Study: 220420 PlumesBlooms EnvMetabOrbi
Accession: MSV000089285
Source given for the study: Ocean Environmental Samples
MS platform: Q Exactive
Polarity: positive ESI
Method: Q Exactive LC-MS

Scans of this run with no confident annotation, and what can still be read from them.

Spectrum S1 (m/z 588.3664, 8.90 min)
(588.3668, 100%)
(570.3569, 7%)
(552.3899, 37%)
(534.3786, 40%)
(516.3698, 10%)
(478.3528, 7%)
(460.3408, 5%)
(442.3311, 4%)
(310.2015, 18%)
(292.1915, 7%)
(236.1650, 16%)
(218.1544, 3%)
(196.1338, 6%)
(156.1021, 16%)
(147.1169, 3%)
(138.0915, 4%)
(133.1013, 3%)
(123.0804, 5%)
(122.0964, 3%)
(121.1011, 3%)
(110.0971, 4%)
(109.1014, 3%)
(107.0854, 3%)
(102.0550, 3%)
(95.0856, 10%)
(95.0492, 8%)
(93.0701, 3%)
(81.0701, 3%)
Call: Mass differences fit H2O to 570.3569, HCl to 552.3899. Low-mass fragments fit 156.1021 C8H14NO2+, 147.1169 C11H15+, 138.0915 C8H12NO+, 133.1013 C10H13+, 123.0804 C8H11O+, 122.0964 C8H12N+, 121.1011 C9H13+, 109.1014 C8H13+, 107.0854 C8H11+, 102.0550 C4H8NO2+, 95.0856 C7H11+, 95.0492 C6H7O+, 93.0701 C7H9+, 81.0701 C6H9+.

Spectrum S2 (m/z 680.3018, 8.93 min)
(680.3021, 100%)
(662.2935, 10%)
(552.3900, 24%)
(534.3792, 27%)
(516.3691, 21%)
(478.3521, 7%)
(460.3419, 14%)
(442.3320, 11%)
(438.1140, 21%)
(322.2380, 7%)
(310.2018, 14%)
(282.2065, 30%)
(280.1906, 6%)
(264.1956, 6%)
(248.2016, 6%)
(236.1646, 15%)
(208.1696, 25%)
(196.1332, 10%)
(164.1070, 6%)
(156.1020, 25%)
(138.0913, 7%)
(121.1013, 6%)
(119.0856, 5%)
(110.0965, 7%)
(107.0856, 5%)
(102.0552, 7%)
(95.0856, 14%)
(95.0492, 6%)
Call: Low-mass fragments fit 164.1070 C10H14NO+, 156.1020 C8H14NO2+, 138.0913 C8H12NO+, 121.1013 C9H13+, 119.0856 C9H11+, 110.0965 C7H12N+, 107.0856 C8H11+, 102.0552 C4H8NO2+, 95.0856 C7H11+, 95.0492 C6H7O+.

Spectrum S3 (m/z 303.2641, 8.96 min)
(259.1906, 11%)
(258.2065, 20%) <C14H28NO3+ (loss of C2H7N)>
(226.1803, 100%) <C13H24NO2+ (loss of C3H11NO)>
(208.1696, 6%) <C13H22NO+ (loss of C3H13NO2)>
(181.1587, 4%)
(180.1747, 10%)
(173.1326, 3%)
(163.1483, 7%) <C12H19+ (loss of C4H16N2O3)>
Call: Tentative composition C16H35N2O3+. Confidence 0.60.

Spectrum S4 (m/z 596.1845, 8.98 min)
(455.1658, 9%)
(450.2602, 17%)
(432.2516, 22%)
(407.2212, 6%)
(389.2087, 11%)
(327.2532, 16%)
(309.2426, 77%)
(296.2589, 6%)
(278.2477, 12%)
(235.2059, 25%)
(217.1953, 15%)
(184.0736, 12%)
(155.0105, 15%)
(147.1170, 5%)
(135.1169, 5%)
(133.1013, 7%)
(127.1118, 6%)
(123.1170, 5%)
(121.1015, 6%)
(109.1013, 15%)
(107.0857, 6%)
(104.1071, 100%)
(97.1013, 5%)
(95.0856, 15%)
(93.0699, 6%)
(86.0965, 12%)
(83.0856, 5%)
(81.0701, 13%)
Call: Low-mass fragments fit 135.1169 C10H15+, 133.1013 C10H13+, 127.1118 C8H15O+, 123.1170 C9H15+, 121.1015 C9H13+, 109.1013 C8H13+, 107.0857 C8H11+, 104.1071 C5H14NO+, 95.0856 C7H11+, 93.0699 C7H9+, 86.0965 C5H12N+, 81.0701 C6H9+.

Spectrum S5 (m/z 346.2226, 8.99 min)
(329.1736, 62%)
(311.1623, 45%)
(301.1795, 37%)
(283.1696, 34%)
(269.1343, 15%)
(254.2480, 55%)
(237.1121, 11%)
(231.1382, 9%) <C15H19O2+ (loss of C2H13NO4)>
(229.1223, 8%) <C15H17O2+ (loss of C2H15NO4)>
(191.0706, 15%)
(183.1171, 9%) <C14H15+ (loss of C3H17NO6)>
(177.0910, 8%) <C11H13O2+ (loss of C6H19NO4)>
(175.0756, 10%) <C11H11O2+ (loss of C6H21NO4)>
(161.0962, 9%) <C11H13O+ (loss of C6H19NO5)>
(147.0811, 8%) <C10H11O+ (loss of C7H21NO5)>
(137.0963, 12%) <C9H13O+>
(135.0804, 10%) <C9H11O+>
(133.1012, 10%) <C10H13+>
(125.0597, 8%) <C7H9O2+>
(121.1011, 13%) <C9H13+>
(119.0855, 11%) <C9H11+>
(109.1009, 13%) <C8H13+>
(107.0856, 11%) <C8H11+>
(97.0648, 14%) <C6H9O+>
(95.0855, 12%) <C7H11+>
(95.0491, 8%) <C6H7O+>
(93.0700, 8%) <C7H9+>
(91.0543, 100%) <C7H7+>
Call: Tentative composition C17H32NO6+. Confidence 0.52.

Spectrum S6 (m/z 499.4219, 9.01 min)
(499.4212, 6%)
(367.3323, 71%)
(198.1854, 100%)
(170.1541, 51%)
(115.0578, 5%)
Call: Formula candidates: C27H55N4O4+, score 0.71. If right, neutral C27H54N4O4, [M+H]+. Assuming C27H55N4O4+: fragment formulas: 367.3323 C22H43N2O2+, 198.1854 C12H24NO+, 170.1541 C10H20NO+.

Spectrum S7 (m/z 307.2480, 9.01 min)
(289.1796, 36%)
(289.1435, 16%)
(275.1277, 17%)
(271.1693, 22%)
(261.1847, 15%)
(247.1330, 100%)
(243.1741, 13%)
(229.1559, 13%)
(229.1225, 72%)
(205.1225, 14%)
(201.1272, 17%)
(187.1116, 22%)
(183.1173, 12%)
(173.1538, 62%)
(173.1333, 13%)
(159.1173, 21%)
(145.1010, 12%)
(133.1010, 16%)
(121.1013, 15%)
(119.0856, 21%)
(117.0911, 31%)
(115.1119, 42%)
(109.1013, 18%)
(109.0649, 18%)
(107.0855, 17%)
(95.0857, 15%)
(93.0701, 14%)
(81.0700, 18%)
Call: Ion C16H35O5+, likely [M+H]+ of C16H34O5; structure open.

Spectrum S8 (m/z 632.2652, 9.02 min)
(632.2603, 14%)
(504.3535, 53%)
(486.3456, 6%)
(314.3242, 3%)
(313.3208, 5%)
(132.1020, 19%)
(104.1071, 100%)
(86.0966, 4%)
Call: Low-mass fragments fit 132.1020 C6H14NO2+, 104.1071 C5H14NO+.

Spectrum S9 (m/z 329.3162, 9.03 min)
(329.3165, 100%) <C19H41N2O2+ (precursor)>
(311.1628, 29%)
(293.1534, 19%)
(283.1689, 13%)
(269.1539, 18%)
(255.1021, 40%)
(251.1428, 12%)
(227.1070, 18%)
(212.1646, 12%)
(209.1327, 11%)
(202.1802, 59%) <C11H24NO2+ (loss of C8H17N)>
(188.1645, 18%) <C10H22NO2+ (loss of C9H19N)>
(187.1116, 11%)
(185.0963, 10%)
(159.1190, 14%)
(159.0805, 10%)
(158.1174, 18%) <C8H16NO2+ (loss of C11H25N)>
(157.1013, 14%)
(155.1067, 13%) <C9H15O2+ (loss of C10H26N2)>
(142.1593, 81%) <C9H20N+ (loss of C10H21NO2)>
(119.0856, 11%) <C9H11+>
(109.1011, 10%) <C8H13+>
(109.0649, 12%) <C7H9O+>
(107.0858, 12%) <C8H11+>
(95.0855, 14%) <C7H11+>
(90.0551, 10%) <C3H8NO2+>
(85.0650, 10%) <C5H9O+>
(76.0395, 10%) <C2H6NO2+>
Call: Tentative composition C19H41N2O2+. Confidence 0.75.

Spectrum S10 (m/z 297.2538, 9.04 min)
(279.1958, 22%)
(265.1803, 23%)
(265.1447, 11%)
(262.1523, 17%)
(248.1002, 11%)
(247.1695, 100%)
(247.1319, 10%)
(219.1750, 21%) <C15H23O+ (loss of C2H10N2O)>
(209.1325, 11%)
(205.1585, 26%) <C14H21O+ (loss of C3H12N2O)>
(205.1231, 16%)
(201.1635, 26%) <C15H21+ (loss of C2H12N2O2)>
(191.1069, 20%)
(177.0908, 11%)
(173.1327, 14%)
(168.1022, 61%) <C9H14NO2+ (loss of C8H19N)>
(159.1172, 36%) <C12H15+ (loss of C5H18N2O2)>
(159.0804, 14%) <C11H11O+ (loss of C6H22N2O)>
(157.1012, 11%) <C12H13+ (loss of C5H20N2O2)>
(149.0960, 12%) <C10H13O+ (loss of C7H20N2O)>
(145.1010, 33%) <C11H13+ (loss of C6H20N2O2)>
(133.1013, 16%) <C10H13+ (loss of C7H20N2O2)>
(131.0853, 13%) <C10H11+ (loss of C7H22N2O2)>
(126.0914, 46%) <C7H12NO+ (loss of C10H21NO)>
(121.1012, 11%) <C9H13+ (loss of C8H20N2O2)>
(119.0857, 27%) <C9H11+ (loss of C8H22N2O2)>
(95.0858, 16%) <C7H11+>
(81.0700, 11%) <C6H9+>
Call: Ion C17H33N2O2+, likely [M+H]+ of C17H32N2O2; structure open. A better scan would help confirm this. Confidence 0.86.

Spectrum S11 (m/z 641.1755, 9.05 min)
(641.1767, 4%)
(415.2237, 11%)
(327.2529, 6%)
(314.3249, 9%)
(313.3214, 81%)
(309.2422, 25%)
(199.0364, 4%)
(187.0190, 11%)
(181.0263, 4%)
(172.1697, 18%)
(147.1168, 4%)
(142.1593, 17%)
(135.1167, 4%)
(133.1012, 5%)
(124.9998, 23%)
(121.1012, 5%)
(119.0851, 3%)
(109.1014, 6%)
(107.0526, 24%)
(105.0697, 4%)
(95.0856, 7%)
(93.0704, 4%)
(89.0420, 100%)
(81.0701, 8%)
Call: Low-mass fragments fit 172.1697 C10H22NO+, 142.1593 C9H20N+, 109.1014 C8H13+, 95.0856 C7H11+, 81.0701 C6H9+.

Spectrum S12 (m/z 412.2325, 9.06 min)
(395.2051, 16%)
(377.1947, 19%)
(363.1814, 23%) <C20H27O6+ (loss of CH7NO)>
(349.2027, 14%)
(345.1706, 20%) <C20H25O5+ (loss of CH9NO2)>
(317.1748, 19%) <C19H25O4+ (loss of C2H9NO3)>
(303.1587, 12%) <C18H23O4+ (loss of C3H11NO3)>
(231.1377, 12%) <C15H19O2+ (loss of C6H15NO5)>
(213.1274, 13%) <C15H17O+ (loss of C6H17NO6)>
(202.9118, 100%)
(173.0962, 13%) <C12H13O+>
(171.1169, 11%) <C13H15+>
(165.0910, 11%) <C10H13O2+>
(159.1168, 12%) <C12H15+>
(157.1016, 11%) <C12H13+>
(149.0961, 12%) <C10H13O+>
(145.1013, 13%) <C11H13+>
(133.1014, 15%) <C10H13+>
(123.0805, 13%) <C8H11O+>
(121.1012, 13%) <C9H13+>
(119.0856, 17%) <C9H11+>
(112.0758, 16%) <C6H10NO+>
(109.1013, 14%) <C8H13+>
(109.0648, 14%) <C7H9O+>
(107.0857, 20%) <C8H11+>
(95.0855, 16%) <C7H11+>
(93.0699, 14%) <C7H9+>
(74.9999, 26%)
Call: Tentative composition C21H34NO7+. Confidence 0.57.

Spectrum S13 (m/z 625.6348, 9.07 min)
(313.3214, 100%) <C19H41N2O+>
(172.1696, 26%) <C10H22NO+>
(142.1591, 21%) <C9H20N+>
Call: Tentative composition C38H81N4O2+. Confidence 0.69.

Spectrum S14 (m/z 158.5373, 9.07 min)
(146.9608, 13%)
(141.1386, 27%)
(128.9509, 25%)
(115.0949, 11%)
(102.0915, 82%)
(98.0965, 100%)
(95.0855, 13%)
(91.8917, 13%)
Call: No annotation.

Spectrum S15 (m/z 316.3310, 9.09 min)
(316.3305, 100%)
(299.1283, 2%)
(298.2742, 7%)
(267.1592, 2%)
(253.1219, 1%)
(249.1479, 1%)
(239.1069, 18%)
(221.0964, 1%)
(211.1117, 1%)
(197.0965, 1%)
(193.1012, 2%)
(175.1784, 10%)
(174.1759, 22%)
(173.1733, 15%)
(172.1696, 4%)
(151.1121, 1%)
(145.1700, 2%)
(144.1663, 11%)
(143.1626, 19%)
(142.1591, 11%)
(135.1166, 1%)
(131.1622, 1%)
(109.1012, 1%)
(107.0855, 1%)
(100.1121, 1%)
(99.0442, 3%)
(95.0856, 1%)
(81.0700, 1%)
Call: Low-mass fragments fit 172.1696 C10H22NO+, 142.1591 C9H20N+, 107.0855 C8H11+, 99.0442 C5H7O2+.
